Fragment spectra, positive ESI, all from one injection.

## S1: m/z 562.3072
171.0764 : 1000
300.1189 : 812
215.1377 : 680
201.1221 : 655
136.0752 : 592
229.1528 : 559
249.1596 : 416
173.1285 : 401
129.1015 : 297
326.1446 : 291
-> Best ion formula, uncertain: C24H44N5O10+. A better scan would help confirm this. RT 209 s.
Peak assignments: 326.1446: C13H20N5O5+ | 300.1189: C12H18N3O6+ | 249.1596: C14H21N2O2+ | 215.1377: C10H19N2O3+ | 201.1221: C9H17N2O3+ | 173.1285: C8H17N2O2+ | 171.0764: C7H11N2O3+ | 136.0752: C8H10NO+ | 129.1015: C6H13N2O+

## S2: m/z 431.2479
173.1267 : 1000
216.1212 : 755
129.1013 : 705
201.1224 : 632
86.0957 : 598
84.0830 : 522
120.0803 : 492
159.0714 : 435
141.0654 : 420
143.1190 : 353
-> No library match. No formula scored well. By mass alone: 141.0654 C6H9N2O2+, 129.1013 C6H13N2O+, 120.0803 C8H10N+, 86.0957 C5H12N+. Commonly read as 120.0803 (phenylalanine immonium), 86.0957 (leucine or isoleucine immonium), though other structures fit. RT 209 s.

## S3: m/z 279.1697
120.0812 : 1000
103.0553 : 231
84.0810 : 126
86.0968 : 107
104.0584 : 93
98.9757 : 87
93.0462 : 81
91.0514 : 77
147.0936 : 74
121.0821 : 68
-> Tentatively Phenylalanylisoleucine, CCC(C)C(NC(=O)C(N)Cc1ccccc1)C(=O)O or a related isomer (C15H22N2O3, [M+H]+). Likely class: Carboxylic acids and derivatives. RT 211 s.
Possible structures for C15H22N2O3 [M+H]+ (probability): H-Phe-Leu-OH, CC(C)CC(NC(=O)C(N)Cc1ccccc1)C(=O)O 0.10 | Phenylalanylisoleucine, CCC(C)C(NC(=O)C(N)Cc1ccccc1)C(=O)O 0.04 | none of these 0.86
Peak assignments: 120.0812: C8H10N+ | 86.0968: C5H12N+ | 84.0810: C5H10N+

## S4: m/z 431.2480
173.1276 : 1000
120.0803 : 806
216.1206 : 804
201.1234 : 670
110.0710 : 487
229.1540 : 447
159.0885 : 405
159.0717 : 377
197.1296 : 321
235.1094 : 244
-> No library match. No formula scored well. By mass alone: 173.1276 C8H17N2O2+, 120.0803 C8H10N+, 110.0710 C5H8N3+. Commonly read as 120.0803 (phenylalanine immonium), 110.0710 (histidine immonium), though other structures fit. RT 211 s.

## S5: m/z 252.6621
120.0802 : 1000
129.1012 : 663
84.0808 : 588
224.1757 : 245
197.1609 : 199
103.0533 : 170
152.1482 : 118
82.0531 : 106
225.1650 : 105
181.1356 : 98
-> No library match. No formula scored well. RT 211 s.

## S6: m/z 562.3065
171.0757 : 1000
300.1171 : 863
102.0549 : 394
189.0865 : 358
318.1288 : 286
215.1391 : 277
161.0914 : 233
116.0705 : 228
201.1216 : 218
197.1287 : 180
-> Ion C24H44N5O10+, likely [M+H]+ of C24H43N5O10; structure open. RT 212 s.
Peak assignments: 318.1288: C12H20N3O7+ | 300.1171: C12H18N3O6+ | 215.1391: C10H19N2O3+ | 197.1287: C10H17N2O2+ | 189.0865: C7H13N2O4+ | 171.0757: C7H11N2O3+ | 161.0914: C6H13N2O3+ | 116.0705: C5H10NO2+ | 102.0549: C4H8NO2+

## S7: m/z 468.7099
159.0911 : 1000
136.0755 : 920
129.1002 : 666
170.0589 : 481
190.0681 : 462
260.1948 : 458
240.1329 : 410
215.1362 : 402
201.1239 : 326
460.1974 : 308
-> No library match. No formula scored well. By mass alone: 159.0911 C10H11N2+, 136.0755 C8H10NO+. Commonly read as 159.0911 (tryptophan immonium), 136.0755 (tyrosine immonium), though other structures fit. RT 213 s.

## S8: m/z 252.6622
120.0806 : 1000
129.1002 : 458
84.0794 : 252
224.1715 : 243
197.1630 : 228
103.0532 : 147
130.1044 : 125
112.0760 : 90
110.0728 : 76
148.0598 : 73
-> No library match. No formula scored well. RT 213 s.

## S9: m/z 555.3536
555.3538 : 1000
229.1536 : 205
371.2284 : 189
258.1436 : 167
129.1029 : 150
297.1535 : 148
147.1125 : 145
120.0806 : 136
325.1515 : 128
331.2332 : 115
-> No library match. No formula scored well. By mass alone: 147.1125 C6H15N2O2+, 120.0806 C8H10N+. Commonly read as 120.0806 (phenylalanine immonium), though other structures fit. RT 214 s.

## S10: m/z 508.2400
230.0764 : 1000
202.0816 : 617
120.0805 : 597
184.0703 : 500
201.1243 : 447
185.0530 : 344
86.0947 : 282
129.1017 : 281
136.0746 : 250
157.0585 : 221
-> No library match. No formula scored well. By mass alone: 129.1017 C6H13N2O+, 120.0805 C8H10N+. Commonly read as 120.0805 (phenylalanine immonium), though other structures fit. RT 214 s.

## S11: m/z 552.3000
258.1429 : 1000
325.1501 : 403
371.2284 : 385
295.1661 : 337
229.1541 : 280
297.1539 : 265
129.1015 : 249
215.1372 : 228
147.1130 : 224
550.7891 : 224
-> Best ion formula, uncertain: C26H42N5O8+. A better scan would help confirm this. RT 214 s.
Peak assignments: 371.2284: C17H31N4O5+ | 325.1501: C14H21N4O5+ | 295.1661: C18H21N3O+• | 229.1541: C11H21N2O3+ | 147.1130: C6H15N2O2+ | 129.1015: C6H13N2O+

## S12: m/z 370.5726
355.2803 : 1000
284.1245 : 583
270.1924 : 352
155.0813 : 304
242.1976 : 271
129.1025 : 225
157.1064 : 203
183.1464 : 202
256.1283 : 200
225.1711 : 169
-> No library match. No formula scored well. By mass alone: 155.0813 C7H11N2O2+. RT 217 s.

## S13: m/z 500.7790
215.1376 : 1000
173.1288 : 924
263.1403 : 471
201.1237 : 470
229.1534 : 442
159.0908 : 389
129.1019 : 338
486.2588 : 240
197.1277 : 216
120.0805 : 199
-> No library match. No formula scored well. By mass alone: 159.0908 C10H11N2+, 129.1019 C6H13N2O+, 120.0805 C8H10N+. Commonly read as 159.0908 (tryptophan immonium), 120.0805 (phenylalanine immonium), though other structures fit. RT 217 s.

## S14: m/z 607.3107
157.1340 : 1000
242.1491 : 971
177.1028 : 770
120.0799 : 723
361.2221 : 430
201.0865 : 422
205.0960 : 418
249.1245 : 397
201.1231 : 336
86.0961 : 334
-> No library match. No formula scored well. By mass alone: 120.0799 C8H10N+, 86.0961 C5H12N+. Commonly read as 120.0799 (phenylalanine immonium), 86.0961 (leucine or isoleucine immonium), though other structures fit. RT 217 s.

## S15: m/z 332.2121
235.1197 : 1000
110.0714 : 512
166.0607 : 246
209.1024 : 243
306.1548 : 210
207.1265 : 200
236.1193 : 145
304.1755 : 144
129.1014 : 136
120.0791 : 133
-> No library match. No formula scored well. By mass alone: 129.1014 C6H13N2O+, 110.0714 C5H8N3+. Commonly read as 110.0714 (histidine immonium), though other structures fit. RT 218 s.

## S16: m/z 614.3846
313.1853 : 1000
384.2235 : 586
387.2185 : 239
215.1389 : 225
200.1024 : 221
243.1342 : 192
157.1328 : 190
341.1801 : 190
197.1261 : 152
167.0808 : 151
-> Tentatively CCC(C)C(NC(=O)C(NC(=O)C(C)NC(=O)C(C)N)C(C)C)C(=O)NC(CCC(N)=O)C(=O)NC(CC(C)C)C(=O)O or a related isomer (C28H51N7O8, [M+H]+). Likely class: Carboxylic acids and derivatives. RT 219 s.
Peak assignments: 387.2185: C12H31N6O8+ | 384.2235: C17H30N5O5+ | 341.1801: C15H25N4O5+ | 243.1342: C12H15N6+ | 215.1389: C10H19N2O3+ | 200.1024: C8H14N3O3+ | 197.1261: C8H15N5O+• | 167.0808: C8H11N2O2+ | 157.1328: C8H17N2O+

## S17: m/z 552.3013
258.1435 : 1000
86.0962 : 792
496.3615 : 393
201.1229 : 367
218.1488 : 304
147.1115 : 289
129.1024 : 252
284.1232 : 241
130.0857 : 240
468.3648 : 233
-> Best ion formula, uncertain: C26H42N5O8+. RT 219 s.
Peak assignments: 284.1232: C12H18N3O5+ | 258.1435: C11H20N3O4+ | 218.1488: C9H20N3O3+ | 201.1229: C9H17N2O3+ | 147.1115: C6H15N2O2+ | 130.0857: C6H12NO2+ | 129.1024: C6H13N2O+ | 86.0962: C5H12N+

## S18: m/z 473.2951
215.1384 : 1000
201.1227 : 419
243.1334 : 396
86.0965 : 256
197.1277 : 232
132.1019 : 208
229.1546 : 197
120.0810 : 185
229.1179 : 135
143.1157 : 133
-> Best ion formula, uncertain: C22H41N4O7+. A better scan would help confirm this. RT 220 s.
Peak assignments: 243.1334: C11H19N2O4+ | 229.1546: C11H21N2O3+ | 229.1179: C10H17N2O4+ | 215.1384: C10H19N2O3+ | 201.1227: C9H17N2O3+ | 197.1277: C10H17N2O2+ | 132.1019: C6H14NO2+ | 120.0810: C8H10N+ | 86.0965: C5H12N+

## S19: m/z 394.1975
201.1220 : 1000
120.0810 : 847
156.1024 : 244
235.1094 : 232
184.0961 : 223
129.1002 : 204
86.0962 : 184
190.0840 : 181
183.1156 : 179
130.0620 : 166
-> Tentatively Leu-Asp-Phe, CC(C)CC(N)C(=O)NC(CC(=O)O)C(=O)NC(Cc1ccccc1)C(=O)O or a related isomer (C19H27N3O6, [M+H]+). RT 222 s.
Peak assignments: 201.1220: C9H17N2O3+ | 184.0961: C9H14NO3+ | 183.1156: C14H15+ | 120.0810: C8H10N+ | 86.0962: C5H12N+

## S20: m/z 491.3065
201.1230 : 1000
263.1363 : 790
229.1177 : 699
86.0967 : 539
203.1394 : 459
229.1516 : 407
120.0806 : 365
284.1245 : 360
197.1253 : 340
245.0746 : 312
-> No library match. No formula scored well. By mass alone: 120.0806 C8H10N+. Commonly read as 120.0806 (phenylalanine immonium), though other structures fit. RT 222 s.

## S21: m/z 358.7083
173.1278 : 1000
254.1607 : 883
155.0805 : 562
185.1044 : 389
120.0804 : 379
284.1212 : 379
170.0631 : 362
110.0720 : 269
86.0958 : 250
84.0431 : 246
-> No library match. No formula scored well. By mass alone: 155.0805 C7H11N2O2+, 120.0804 C8H10N+, 86.0958 C5H12N+. Commonly read as 120.0804 (phenylalanine immonium), 86.0958 (leucine or isoleucine immonium), though other structures fit. RT 223 s.

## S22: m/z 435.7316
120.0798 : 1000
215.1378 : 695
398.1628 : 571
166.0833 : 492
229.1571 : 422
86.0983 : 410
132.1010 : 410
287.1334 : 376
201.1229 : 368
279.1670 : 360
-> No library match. No formula scored well. By mass alone: 132.1010 C6H14NO2+. RT 223 s.

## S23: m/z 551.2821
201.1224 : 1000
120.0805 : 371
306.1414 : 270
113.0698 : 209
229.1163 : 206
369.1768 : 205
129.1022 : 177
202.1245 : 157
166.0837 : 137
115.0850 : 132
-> Ion C25H39N6O8+, likely [M+H]+ of C25H38N6O8; structure open. RT 225 s.
Peak assignments: 369.1768: C18H27NO7+• | 229.1163: C8H15N5O3+• | 201.1224: C9H17N2O3+ | 129.1022: C6H13N2O+ | 120.0805: C8H10N+ | 113.0698: C5H9N2O+

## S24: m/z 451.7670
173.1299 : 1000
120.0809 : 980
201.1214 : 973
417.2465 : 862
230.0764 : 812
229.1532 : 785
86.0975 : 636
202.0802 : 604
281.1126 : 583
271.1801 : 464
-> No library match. No formula scored well. By mass alone: 120.0809 C8H10N+. Commonly read as 120.0809 (phenylalanine immonium), though other structures fit. RT 226 s.

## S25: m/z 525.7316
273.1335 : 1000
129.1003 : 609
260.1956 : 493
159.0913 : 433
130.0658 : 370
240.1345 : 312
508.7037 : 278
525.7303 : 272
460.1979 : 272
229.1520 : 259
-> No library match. No formula scored well. Losses from the precursor: NH3 to 508.7037. By mass alone: 159.0913 C10H11N2+. Commonly read as 159.0913 (tryptophan immonium), though other structures fit. RT 226 s.

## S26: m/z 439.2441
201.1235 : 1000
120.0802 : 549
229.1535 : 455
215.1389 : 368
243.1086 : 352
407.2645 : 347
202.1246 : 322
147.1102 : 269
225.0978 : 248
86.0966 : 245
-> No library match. No formula scored well. By mass alone: 120.0802 C8H10N+, 86.0966 C5H12N+. Commonly read as 120.0802 (phenylalanine immonium), 86.0966 (leucine or isoleucine immonium), though other structures fit. RT 227 s.

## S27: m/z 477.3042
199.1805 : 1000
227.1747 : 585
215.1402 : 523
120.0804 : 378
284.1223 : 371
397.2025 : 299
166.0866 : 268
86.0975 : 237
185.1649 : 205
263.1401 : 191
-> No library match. No formula scored well. By mass alone: 120.0804 C8H10N+. Commonly read as 120.0804 (phenylalanine immonium), though other structures fit. RT 227 s.

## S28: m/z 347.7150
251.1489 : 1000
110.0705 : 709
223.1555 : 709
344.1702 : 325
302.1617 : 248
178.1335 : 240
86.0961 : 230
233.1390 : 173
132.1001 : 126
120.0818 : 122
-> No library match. No formula scored well. By mass alone: 110.0705 C5H8N3+, 86.0961 C5H12N+. Commonly read as 110.0705 (histidine immonium), 86.0961 (leucine or isoleucine immonium), though other structures fit. RT 228 s.

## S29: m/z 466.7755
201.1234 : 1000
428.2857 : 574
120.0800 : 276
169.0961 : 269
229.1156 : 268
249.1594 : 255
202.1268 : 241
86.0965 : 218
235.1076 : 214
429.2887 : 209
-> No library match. No formula scored well. By mass alone: 120.0800 C8H10N+, 86.0965 C5H12N+. Commonly read as 120.0800 (phenylalanine immonium), 86.0965 (leucine or isoleucine immonium), though other structures fit. RT 229 s.

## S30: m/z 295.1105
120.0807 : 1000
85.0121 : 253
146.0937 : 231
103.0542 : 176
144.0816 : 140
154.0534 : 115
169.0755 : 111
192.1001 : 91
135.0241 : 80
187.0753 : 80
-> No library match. Ranked ion formulas (unconfirmed): C14H19N2O3S+ 0.76. The first would be C14H18N2O3S as [M+H]+. Under C14H19N2O3S+: fragments: 187.0753 C12H11O2+, 169.0755 C11H9N2+, 154.0534 C4H12NO3S+, 120.0807 C8H10N+, 103.0542 C8H7+. RT 230 s.

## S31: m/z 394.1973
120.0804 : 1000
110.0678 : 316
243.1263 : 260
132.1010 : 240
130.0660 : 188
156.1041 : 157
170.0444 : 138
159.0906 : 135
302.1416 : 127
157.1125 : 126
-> Ion C19H28N3O6+, likely [M+H]+ of C19H27N3O6; structure open. A better scan would help confirm this. RT 230 s.
Possible structures for C19H27N3O6 [M+H]+ (probability): Asp-Leu-Phe, CC(C)CC(NC(=O)C(N)CC(=O)O)C(=O)NC(Cc1ccccc1)C(=O)O 0.17 | Leu-Asp-Phe, CC(C)CC(N)C(=O)NC(CC(=O)O)C(=O)NC(Cc1ccccc1)C(=O)O 0.11 | Asp-Ile-Phe, CCC(C)C(NC(=O)C(N)CC(=O)O)C(=O)NC(Cc1ccccc1)C(=O)O 0.06 | Glu-Val-Phe, CC(C)C(NC(=O)C(N)CCC(=O)O)C(=O)NC(Cc1ccccc1)C(=O)O 0.03 | none of these 0.63
Peak assignments: 170.0444: C7H8NO4+ | 159.0906: C10H11N2+ | 132.1010: C6H14NO2+ | 120.0804: C8H10N+

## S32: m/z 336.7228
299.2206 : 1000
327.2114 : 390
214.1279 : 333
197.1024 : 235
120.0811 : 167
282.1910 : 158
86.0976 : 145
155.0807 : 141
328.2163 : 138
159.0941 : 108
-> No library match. No formula scored well. RT 232 s.

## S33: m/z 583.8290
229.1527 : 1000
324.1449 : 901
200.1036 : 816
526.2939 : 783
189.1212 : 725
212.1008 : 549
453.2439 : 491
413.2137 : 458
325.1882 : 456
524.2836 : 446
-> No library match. No formula scored well. RT 236 s.

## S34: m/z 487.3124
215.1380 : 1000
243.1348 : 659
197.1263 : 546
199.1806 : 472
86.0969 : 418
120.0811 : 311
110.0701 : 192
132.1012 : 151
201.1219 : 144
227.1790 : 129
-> Best ion formula, uncertain: C23H43N4O7+. A better scan would help confirm this. RT 237 s.
Peak assignments: 227.1790: C17H23+ | 215.1380: C10H19N2O3+ | 201.1219: C9H17N2O3+ | 199.1806: C11H23N2O+ | 132.1012: C6H14NO2+ | 120.0811: C8H10N+ | 110.0701: C5H8N3+ | 86.0969: C5H12N+

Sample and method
Source: Homo sapiens
MS platform: maXis
Preparation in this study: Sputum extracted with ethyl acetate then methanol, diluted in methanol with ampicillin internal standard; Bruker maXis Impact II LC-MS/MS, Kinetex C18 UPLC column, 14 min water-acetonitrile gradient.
Clinical group: cystic fibrosis
Material: sputum
Extract: ethyl acetate and methanol
Method: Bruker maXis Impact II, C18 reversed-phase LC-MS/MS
Project: Longitudinal CF Sputum Samples
